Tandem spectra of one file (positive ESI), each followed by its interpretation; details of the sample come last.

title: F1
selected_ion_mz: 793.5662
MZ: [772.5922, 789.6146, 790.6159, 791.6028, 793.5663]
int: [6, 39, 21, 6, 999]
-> Tentative composition C40H82NaO13+. This ion alone may not settle the call. Eluted at 7.6 min.

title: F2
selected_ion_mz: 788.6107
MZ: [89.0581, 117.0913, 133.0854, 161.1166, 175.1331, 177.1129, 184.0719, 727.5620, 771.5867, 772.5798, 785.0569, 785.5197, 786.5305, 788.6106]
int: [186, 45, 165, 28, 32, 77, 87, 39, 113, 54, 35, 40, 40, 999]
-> Fragments with one fitting formula: 117.0913 C6H13O2+. No confident formula. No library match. Eluted at 7.6 min.

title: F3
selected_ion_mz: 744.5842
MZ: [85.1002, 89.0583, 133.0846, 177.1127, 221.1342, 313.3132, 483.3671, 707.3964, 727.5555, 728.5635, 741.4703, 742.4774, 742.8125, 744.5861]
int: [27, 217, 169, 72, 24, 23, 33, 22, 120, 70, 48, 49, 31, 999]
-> Tentative composition C38H82NO12+. A better scan would help confirm this. Eluted at 7.6 min.
